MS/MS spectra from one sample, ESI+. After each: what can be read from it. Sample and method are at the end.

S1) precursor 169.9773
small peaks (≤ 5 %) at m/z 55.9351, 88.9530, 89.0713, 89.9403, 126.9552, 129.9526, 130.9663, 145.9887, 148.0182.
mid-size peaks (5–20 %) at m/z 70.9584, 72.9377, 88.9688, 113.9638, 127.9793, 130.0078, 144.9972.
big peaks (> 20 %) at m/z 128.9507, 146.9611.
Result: Reads as inorganic or metal-containing ion. (p = 0.80). Retention 1680 s.

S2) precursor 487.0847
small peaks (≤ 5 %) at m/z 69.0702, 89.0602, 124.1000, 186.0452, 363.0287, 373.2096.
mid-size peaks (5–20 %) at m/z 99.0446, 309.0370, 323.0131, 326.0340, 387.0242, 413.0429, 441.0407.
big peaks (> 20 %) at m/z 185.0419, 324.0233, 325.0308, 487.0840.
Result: The ion is C21H20NaO12+. Retention 1683 s.

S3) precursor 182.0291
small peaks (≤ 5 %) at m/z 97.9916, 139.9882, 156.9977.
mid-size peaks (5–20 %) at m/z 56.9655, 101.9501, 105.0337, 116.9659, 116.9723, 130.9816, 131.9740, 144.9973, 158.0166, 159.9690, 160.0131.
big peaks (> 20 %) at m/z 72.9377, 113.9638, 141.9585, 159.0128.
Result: Reads as inorganic or metal-containing ion. (p = 0.80). Retention 1680 s.

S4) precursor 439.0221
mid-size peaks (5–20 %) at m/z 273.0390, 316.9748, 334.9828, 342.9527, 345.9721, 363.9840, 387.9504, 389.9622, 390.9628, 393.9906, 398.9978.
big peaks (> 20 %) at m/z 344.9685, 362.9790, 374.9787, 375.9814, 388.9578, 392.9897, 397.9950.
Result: Reads as inorganic or metal-containing ion. (p = 0.80). Retention 1679 s.

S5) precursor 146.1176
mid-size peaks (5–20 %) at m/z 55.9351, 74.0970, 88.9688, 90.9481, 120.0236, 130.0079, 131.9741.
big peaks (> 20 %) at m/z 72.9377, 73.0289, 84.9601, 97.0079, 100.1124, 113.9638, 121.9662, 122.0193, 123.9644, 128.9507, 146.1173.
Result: Ion formula probably C7H16NO2+. Some main peaks are unassigned, so the spectrum may be mixed. Retention 1684 s.

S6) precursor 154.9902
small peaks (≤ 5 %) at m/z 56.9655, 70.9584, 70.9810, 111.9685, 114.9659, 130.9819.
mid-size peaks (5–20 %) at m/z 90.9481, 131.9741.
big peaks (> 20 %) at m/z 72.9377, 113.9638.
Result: Reads as inorganic or metal-containing ion. (p = 0.80). Retention 1681 s.

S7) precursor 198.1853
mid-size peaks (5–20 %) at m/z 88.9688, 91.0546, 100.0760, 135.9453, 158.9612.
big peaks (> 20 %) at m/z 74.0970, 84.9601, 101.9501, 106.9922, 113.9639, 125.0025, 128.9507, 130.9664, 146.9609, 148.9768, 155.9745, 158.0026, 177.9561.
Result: Ion formula probably C12H24NO+. Some main peaks are unassigned, so the spectrum may be mixed. Retention 1686 s.

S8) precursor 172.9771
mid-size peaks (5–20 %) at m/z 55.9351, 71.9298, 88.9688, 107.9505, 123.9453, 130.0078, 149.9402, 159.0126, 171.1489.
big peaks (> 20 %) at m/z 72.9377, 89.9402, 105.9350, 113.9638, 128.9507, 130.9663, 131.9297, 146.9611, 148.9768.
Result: Reads as inorganic or metal-containing ion. (p = 0.80). Retention 1680 s.

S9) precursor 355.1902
mid-size peaks (5–20 %) at m/z 69.0704 [C5H9+], 73.0291 [C3H5O2+], 87.0444 [C4H7O2+], 99.0807 [C6H11O+], 107.0855 [C8H11+], 123.1166 [C9H15+], 133.0856, 143.1066 [C8H15O2+], 158.0679, 159.0801 [C11H11O+ (C11H16O3 lost)], 202.1071, 254.1613.
big peaks (> 20 %) at m/z 81.0703 [C6H9+], 89.0601, 143.0940, 157.0645 [C11H9O+ (C11H18O3 lost)], 216.1225, 253.1581 [C18H21O+ (C4H6O3 lost)].
Result: Ion formula probably C22H27O4+. This spectrum alone may not be enough to confirm it. (p = 0.74). Retention 1681 s.

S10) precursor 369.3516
mid-size peaks (5–20 %) at m/z 83.0859 [C6H11+], 107.0856 [C8H11+], 121.1012 [C9H13+], 123.1169 [C9H15+], 149.1324 [C11H17+], 151.1115, 175.1480 [C13H19+ (C14H26 lost)], 191.1425.
big peaks (> 20 %) at m/z 81.0704 [C6H9+], 85.0289, 95.0859 [C7H11+], 109.1014 [C8H13+], 135.1167 [C10H15+], 147.1165 [C11H15+], 161.1323 [C12H17+], 165.1272, 209.1534, 369.3516 [precursor].
Result: The ion is C27H45+. (p = 1.00). Retention 1683 s.

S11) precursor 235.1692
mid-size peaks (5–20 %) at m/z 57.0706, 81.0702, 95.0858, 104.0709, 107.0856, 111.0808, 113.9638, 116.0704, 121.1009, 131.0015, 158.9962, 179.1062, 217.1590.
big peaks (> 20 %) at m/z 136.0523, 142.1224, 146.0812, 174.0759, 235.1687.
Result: Likely formula C15H22O2 ([M+H]+, ion C15H23O2+). Retention 1680 s.

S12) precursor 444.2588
mid-size peaks (5–20 %) at m/z 73.0288 [C3H5O2+], 73.0472, 81.0703 [C6H9+], 89.0600 [C4H9O2+], 91.0576, 99.0444 [C5H7O2+], 102.0915 [C5H12NO+], 119.0339 [C4H7O4+], 133.0857 [C6H13O3+], 145.0489 [C6H9O4+], 203.1097, 245.1554, 303.0495, 375.9818, 392.9553.
big peaks (> 20 %) at m/z 123.1168 [C9H15+], 202.1069 [C9H16NO4+], 244.1538 [C12H22NO4+].
Result: Ion formula probably C22H38NO8+. (p = 0.65). Retention 1681 s.

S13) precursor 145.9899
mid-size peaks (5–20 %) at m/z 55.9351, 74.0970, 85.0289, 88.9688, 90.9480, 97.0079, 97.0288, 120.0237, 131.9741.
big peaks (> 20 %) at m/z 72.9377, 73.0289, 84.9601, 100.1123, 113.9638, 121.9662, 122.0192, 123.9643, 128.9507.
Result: Reads as inorganic or metal-containing ion. (p = 0.80). Retention 1680 s.

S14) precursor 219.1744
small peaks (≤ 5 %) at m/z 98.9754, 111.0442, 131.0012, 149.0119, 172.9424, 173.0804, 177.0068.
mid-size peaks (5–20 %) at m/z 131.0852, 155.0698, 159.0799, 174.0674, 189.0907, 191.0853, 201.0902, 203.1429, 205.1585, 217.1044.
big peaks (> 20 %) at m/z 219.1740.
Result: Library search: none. No formula scored well. Small ions: 131.0852 C10H11+. Retention 1683 s.

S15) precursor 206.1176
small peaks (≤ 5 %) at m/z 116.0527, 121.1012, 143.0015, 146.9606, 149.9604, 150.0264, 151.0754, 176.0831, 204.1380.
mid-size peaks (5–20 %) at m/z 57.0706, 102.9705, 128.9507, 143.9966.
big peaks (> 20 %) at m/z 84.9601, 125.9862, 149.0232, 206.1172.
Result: Reads as calcium adduct ion (CaC6H20N3O2+). (p = 0.56). Retention 1686 s.

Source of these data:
Species: Nelumbo nucifera
Instrument: Q Exactive
Study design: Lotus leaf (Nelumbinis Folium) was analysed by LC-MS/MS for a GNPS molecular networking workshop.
Material: leaf
Method: Q Exactive
Data set: Workshop molecular network
MassIVE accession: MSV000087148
